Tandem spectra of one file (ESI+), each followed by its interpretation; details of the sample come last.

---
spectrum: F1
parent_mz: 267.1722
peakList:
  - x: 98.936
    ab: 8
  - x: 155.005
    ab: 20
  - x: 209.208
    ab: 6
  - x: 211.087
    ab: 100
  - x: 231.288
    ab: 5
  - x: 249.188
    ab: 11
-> Ion formula probably C12H28O4P+. Much of the strong signal is not assigned to this ion. Observed at 793 s.

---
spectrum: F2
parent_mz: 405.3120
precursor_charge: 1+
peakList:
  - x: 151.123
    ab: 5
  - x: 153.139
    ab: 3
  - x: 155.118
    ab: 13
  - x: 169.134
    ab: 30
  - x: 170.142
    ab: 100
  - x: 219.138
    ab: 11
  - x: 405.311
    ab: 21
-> Ranked ion formulas (unconfirmed): C24H41N2O3+, score 0.82. Top candidate: [M+H]+ of C24H40N2O3. Assuming C24H41N2O3+: fragment formulas: 219.138 C14H19O2+, 169.134 C9H17N2O+, 155.118 C8H15N2O+, 151.123 C9H15N2+. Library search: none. Observed at 793 s.

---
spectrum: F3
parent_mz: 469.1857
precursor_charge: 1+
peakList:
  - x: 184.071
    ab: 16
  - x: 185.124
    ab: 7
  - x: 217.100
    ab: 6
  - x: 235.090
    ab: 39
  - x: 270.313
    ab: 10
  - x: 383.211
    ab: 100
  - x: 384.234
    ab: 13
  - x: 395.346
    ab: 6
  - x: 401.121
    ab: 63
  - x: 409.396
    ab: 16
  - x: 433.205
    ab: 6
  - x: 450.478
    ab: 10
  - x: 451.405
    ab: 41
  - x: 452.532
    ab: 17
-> Ion formula probably C26H29O8+. This scan alone may not settle the call. Much of the strong signal is not assigned to this ion. Observed at 795 s.

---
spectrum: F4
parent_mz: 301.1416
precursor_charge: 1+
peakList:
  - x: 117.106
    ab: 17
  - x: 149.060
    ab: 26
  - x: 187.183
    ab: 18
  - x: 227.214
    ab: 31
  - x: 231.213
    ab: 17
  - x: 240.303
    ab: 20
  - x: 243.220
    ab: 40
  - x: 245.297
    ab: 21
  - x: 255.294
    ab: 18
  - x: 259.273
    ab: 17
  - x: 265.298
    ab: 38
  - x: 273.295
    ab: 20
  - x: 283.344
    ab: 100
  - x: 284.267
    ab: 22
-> Ion formula probably C16H22NaO4+. This scan alone may not settle the call. Much of the strong signal is not assigned to this ion. Observed at 798 s.

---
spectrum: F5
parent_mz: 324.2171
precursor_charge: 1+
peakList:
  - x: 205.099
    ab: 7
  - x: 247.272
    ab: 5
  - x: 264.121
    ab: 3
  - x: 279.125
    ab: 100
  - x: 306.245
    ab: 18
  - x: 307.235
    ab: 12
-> Ion formula probably C18H30NO4+. This scan alone may not settle the call. Much of the strong signal is not assigned to this ion. Observed at 803 s.

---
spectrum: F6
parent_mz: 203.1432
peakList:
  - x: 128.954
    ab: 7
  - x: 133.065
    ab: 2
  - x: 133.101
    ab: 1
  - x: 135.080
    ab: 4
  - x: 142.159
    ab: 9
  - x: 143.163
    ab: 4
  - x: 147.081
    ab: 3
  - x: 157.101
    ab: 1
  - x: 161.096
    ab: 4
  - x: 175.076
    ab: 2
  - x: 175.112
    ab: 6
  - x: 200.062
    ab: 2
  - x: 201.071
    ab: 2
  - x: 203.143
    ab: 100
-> Ion formula probably C14H19O+. Observed at 803 s.

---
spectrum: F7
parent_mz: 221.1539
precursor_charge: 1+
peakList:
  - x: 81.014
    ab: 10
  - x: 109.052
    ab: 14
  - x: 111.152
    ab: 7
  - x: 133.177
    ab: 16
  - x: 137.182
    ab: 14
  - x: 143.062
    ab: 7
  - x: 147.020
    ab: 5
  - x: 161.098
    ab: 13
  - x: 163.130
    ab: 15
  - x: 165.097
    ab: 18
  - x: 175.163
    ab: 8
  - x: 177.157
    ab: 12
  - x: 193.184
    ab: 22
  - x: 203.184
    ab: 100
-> The ion is C14H21O2+. This scan alone may not settle the call. Much of the strong signal is not assigned to this ion. Observed at 807 s.

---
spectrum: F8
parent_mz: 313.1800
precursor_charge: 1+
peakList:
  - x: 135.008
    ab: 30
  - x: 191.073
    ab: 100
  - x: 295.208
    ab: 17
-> Ion formula probably C20H25O3+. Much of the strong signal is not assigned to this ion. Observed at 810 s.

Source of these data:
Source: Homo sapiens
MS platform: LTQ Orbitrap Velos
Method: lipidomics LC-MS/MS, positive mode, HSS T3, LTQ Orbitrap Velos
Time: 0 h
Treatment: mock infection (no virus)
Material: primary lung fibroblasts
Data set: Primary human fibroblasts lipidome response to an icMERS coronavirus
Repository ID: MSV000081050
